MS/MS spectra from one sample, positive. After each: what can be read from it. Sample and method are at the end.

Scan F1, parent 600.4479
- TALL [> 30 %]: 225.0757 [C11H13O5+]; 299.1481 [C15H23O6+]
- MEDIUM [10–30 %]: 281.1370 [C15H21O5+]; 264.1242 [C14H18NO4+]; 411.2729 [C23H39O6+]; 207.0636 [C11H11O4+]; 226.0779
- SHORT [≤ 10 %]: 179.0686 [C10H11O3+]; 265.1262; 338.1966; 282.1352 [C14H20NO5+]; 227.0892 [C11H15O5+]; 161.0596 [C10H9O2+]; 339.1960; 412.2774; 300.1485; 243.0866
Annotation: Ion formula probably C33H62NO8+. (p = 0.66). Retention time: 15.2 min.

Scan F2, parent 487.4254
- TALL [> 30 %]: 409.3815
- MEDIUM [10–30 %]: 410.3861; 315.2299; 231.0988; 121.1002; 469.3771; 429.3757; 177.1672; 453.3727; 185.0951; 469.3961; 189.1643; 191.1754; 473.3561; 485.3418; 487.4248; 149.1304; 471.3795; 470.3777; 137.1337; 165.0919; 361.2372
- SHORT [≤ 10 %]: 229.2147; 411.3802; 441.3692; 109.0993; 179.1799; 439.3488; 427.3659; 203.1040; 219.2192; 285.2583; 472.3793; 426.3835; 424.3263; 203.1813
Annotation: Mass differences fit C6H6 to 409.3815. Ranked ion formulas (unconfirmed): C31H55N2O2+ 0.36. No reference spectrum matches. Retention time: 15.2 min.

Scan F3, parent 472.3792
- TALL [> 30 %]: 423.3252 [C29H43O2+ loss of CH7NO]; 424.3290
- MEDIUM [10–30 %]: 165.0905 [C10H13O2+]; 217.1230 [C14H17O2+]
- SHORT [≤ 10 %]: 205.1228 [C13H17O2+]; 425.3306; 175.0752 [C11H11O2+]; 189.0905 [C12H13O2+]; 219.1384; 231.1373; 135.1179; 109.1010
Annotation: [M+NH4]+ of C30H46O3; a weak lead is COCc1c(O)c(C)c(C)c2c1CCC(C)(CCC=C(C)CCC=C(C)CCC=C(C)C)O2 or something close to it. (p = 0.51). Retention time: 15.2 min.
Candidates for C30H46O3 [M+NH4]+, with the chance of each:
  COCc1c(O)c(C)c(C)c2c1CCC(C)(CCC=C(C)CCC=C(C)CCC=C(C)C)O2 (15%)
  something else (85%)

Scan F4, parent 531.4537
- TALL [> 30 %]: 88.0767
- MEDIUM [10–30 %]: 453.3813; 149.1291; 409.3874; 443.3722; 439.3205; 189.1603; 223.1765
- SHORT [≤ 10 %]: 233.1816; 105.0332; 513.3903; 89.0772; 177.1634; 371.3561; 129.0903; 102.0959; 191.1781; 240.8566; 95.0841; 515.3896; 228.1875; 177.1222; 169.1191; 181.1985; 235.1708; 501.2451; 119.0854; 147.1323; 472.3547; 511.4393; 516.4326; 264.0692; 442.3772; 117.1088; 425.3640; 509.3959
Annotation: Small ions: 88.0767 C4H10NO+. Ranked ion formulas (unconfirmed): C33H59N2O3+ 0.29. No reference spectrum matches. Retention time: 15.2 min.

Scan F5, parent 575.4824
- TALL [> 30 %]: 409.3825 [C30H49+]; 203.1790; 575.4803 [C40H63O2+ precursor]; 191.1791; 163.1478; 410.3856
- MEDIUM [10–30 %]: 149.1322; 189.1630; 217.1951 [C16H25+]; 205.1945 [C15H25+]; 109.1011 [C8H13+]; 247.2417 [C18H31+]; 137.1317; 219.2091 [C16H27+]; 123.1155; 177.1630; 204.1817; 95.0853 [C7H11+]; 135.1168
- SHORT [≤ 10 %]: 121.1015; 151.1482 [C11H19+]; 161.1313 [C12H17+]; 175.1472 [C13H19+]; 299.2719 [C22H35+]; 261.2572 [C19H33+]; 107.0845 [C8H11+]; 411.3900; 147.1160 [C11H15+]; 192.1827; 273.2574 [C20H33+]; 245.2260; 164.1510; 218.1981; 150.1360; 190.1657; 167.1052
Annotation: Ion C40H63O2+, likely [M+H]+ of C40H62O2; structure open. (p = 0.82). Retention time: 15.4 min.

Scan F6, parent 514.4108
- TALL [> 30 %]: 255.1222 [C13H19O5+]; 181.0491 [C9H9O4+]; 199.0603 [C9H11O5+]
- MEDIUM [10–30 %]: 367.2462; 256.1261; 497.3842 [C29H53O6+ loss of NH3]
- SHORT [≤ 10 %]: 311.1868; 200.0614; 182.0531; 109.0649 [C7H9O+]; 368.2519; 113.1323
Annotation: Ion C29H56NO6+, likely [M+NH4]+ of C29H52O6; structure open. (p = 0.73). Retention time: 15.5 min.

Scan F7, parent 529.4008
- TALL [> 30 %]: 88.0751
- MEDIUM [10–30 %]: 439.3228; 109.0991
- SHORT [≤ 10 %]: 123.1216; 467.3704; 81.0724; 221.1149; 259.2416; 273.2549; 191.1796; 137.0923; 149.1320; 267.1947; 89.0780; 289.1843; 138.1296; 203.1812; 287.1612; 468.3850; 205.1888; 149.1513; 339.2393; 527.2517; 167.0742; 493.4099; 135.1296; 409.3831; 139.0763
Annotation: Small ions: 88.0751 C4H10NO+. Ranked ion formulas (unconfirmed): C32H53N2O4+ 0.10. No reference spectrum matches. Retention time: 15.5 min.

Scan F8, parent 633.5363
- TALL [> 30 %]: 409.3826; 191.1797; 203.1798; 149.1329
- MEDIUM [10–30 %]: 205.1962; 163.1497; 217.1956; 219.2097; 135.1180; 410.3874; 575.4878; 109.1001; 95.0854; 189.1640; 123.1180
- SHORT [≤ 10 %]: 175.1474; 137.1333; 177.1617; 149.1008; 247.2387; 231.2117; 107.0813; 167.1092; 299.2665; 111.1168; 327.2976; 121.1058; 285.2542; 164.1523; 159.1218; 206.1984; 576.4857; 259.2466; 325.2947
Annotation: Ranked ion formulas (unconfirmed): C42H69N2O2+ 0.18. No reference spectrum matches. Retention time: 15.6 min.

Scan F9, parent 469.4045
- TALL [> 30 %]: 191.1789; 469.4027 [C32H53O2+ precursor]; 279.2327 [C18H31O2+]
- MEDIUM [10–30 %]: 171.1384 [C10H19O2+]; 217.1942 [C16H25+]; 192.1831; 203.1784; 209.1552 [C13H21O2+]
- SHORT [≤ 10 %]: 233.1935; 251.2040; 195.1393 [C12H19O2+]; 223.1677 [C14H23O2+]; 123.1164; 181.1221 [C11H17O2+]; 137.1315; 121.1027; 189.1626; 280.2368; 109.1007 [C8H13+]; 265.2149 [C17H29O2+]; 143.1078 [C8H15O2+]; 149.1332; 135.1169; 215.1794 [C16H23+]; 125.0968 [C8H13O+]; 189.1292 [C13H17O+]; 157.1203; 172.1431; 218.1988; 210.1543; 95.0868; 231.2130; 97.1012; 163.1468; 129.0941
Annotation: Ion formula probably C32H53O2+. (p = 0.81). Retention time: 15.6 min.
Candidates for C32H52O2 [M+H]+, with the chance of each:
  taraxasterol acetate, C=C1CCC2(C)CCC3(C)C(CCC4C5(C)CCC(OC(C)=O)C(C)(C)C5CCC43C)C2C1C (11%)
  beta-amyrin acetate, CC(=O)OC1CCC2(C)C(CCC3(C)C2CC=C2C4CC(C)(C)CCC4(C)CCC23C)C1(C)C (3%)
  CC(=O)OC1CCC2(C)C(CCC3(C)C2CCC2C3(C)CCC34CCC(C)(C)CC23C4)C1(C)C (3%)
  something else (83%)

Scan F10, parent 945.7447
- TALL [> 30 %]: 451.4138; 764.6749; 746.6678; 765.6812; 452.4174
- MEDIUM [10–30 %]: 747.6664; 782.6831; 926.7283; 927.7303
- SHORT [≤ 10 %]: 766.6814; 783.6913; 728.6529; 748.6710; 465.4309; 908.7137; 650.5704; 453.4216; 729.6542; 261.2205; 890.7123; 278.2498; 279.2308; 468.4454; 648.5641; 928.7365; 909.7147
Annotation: Mass differences fit H2O to 927.7303, C6H12O6 to 765.6812. No confident formula. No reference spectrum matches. Retention time: 15.7 min.

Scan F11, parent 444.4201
- TALL [> 30 %]: 427.3924 [C30H51O+ loss of NH3]; 207.1744 [C14H23O+]; 409.3808 [C30H49+ loss of H2O + NH3]; 219.2101 [C16H27+]; 191.1788; 428.3947
- MEDIUM [10–30 %]: 444.4193 [C30H54NO+ precursor]; 149.1317; 205.1945 [C15H25+]; 163.1475; 109.1009 [C8H13+]; 425.3748; 123.1154; 410.3856; 135.1167; 189.1634; 149.0229; 95.0860 [C7H11+]; 217.1945 [C16H25+]; 141.1634 [C10H21+]; 203.1782; 85.1009 [C6H13+]
- SHORT [≤ 10 %]: 192.1825; 137.1319; 220.2139; 208.1776; 429.3950; 177.1637; 407.3629; 426.3805; 121.1000; 179.1420 [C12H19O+]; 107.0852 [C8H11+]; 71.0859 [C5H11+]; 289.1777; 206.1971
Annotation: Ion C30H54NO+, likely [M+NH4]+ of C30H50O; structure open. A better scan would help confirm this. (p = 0.72). Retention time: 16.0 min.

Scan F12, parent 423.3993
- TALL [> 30 %]: 423.3984 [C31H51+ precursor]; 149.1334; 191.1785; 205.1932 [C15H25+]; 201.1639 [C15H21+]; 217.1934 [C16H25+]; 177.1632
- MEDIUM [10–30 %]: 135.1169; 189.1636; 219.2088 [C16H27+]; 203.1773; 121.1023; 405.3510; 407.3580; 95.0849 [C7H11+]; 163.1460; 147.1159 [C11H15+]; 109.1010 [C8H13+]; 123.1178; 207.1721; 151.1491 [C11H19+]; 175.1485 [C13H19+]; 107.0856 [C8H11+]; 137.1299; 133.1004 [C10H13+]; 161.1314 [C12H17+]; 215.1799 [C16H23+]
- SHORT [≤ 10 %]: 204.1794; 245.2201; 299.2755 [C22H35+]; 165.0908; 231.2110 [C17H27+]; 97.0996 [C7H13+]; 421.3502; 409.3746; 150.1301
Annotation: Ion formula probably C31H51+. (p = 0.80). Retention time: 16.1 min.

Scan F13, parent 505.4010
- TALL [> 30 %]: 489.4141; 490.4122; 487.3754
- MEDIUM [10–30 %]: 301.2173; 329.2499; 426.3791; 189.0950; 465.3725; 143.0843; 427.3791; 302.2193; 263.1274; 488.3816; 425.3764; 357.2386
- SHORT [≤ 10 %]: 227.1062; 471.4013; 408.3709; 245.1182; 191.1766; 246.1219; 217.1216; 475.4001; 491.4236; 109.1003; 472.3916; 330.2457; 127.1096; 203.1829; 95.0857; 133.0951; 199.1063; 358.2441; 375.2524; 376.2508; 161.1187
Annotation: Ion formula probably C30H53N2O4+. Another ion of the same compound would help confirm this. Much of the strong signal is not assigned to this ion. Retention time: 16.1 min.

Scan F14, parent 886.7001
- TALL [> 30 %]: 724.6451 [C44H86NO6+]; 706.6318 [C44H84NO5+]; 725.6446 [C48H85O4+]; 409.3668 [C26H49O3+]; 886.6939 [C50H96NO11+ precursor]; 707.6365 [C48H83O3+]
- MEDIUM [10–30 %]: 410.3709
- SHORT [≤ 10 %]: 726.6494; 688.6217 [C44H82NO4+]; 850.6650; 708.6368; 610.5345 [C37H72NO5+]; 868.6828 [C50H94NO10+ loss of H2O]; 280.2610 [C18H34NO+]; 689.6288; 706.7070; 851.6668; 724.7475
Annotation: Tentatively the lipid HexCer 44:2;O5 (C50H95NO11, [M+H]+). A better scan would help confirm this. (p = 0.68). Retention time: 16.2 min.

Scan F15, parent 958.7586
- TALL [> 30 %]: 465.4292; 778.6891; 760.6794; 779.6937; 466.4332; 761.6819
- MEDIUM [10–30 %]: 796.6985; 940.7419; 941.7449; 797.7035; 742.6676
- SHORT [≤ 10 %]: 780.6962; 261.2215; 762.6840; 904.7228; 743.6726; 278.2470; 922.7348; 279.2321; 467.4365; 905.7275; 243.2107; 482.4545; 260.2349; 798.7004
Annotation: Mass differences fit H2O to 940.7419, C6H10O5 to 796.6985, C6H12O6 to 778.6891. No confident formula. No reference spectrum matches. Retention time: 16.3 min.

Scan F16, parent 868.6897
- TALL [> 30 %]: 706.6323 [C44H84NO5+]; 707.6344
- MEDIUM [10–30 %]: 688.6204 [C44H82NO4+]; 868.6835 [C50H94NO10+ precursor]
- SHORT [≤ 10 %]: 708.6299 [C47H82NO3+]; 689.6240
Annotation: Ion formula probably C50H94NO10+. Another ion of the same compound would help confirm this. (p = 0.64). Retention time: 16.3 min.

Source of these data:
Sample origin: Euphorbia platyclada
MS platform: Maxis II q-TOF
Preparation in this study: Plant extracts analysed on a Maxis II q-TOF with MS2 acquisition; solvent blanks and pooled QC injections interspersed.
Material: stem
Title: Various plant parts
Accession: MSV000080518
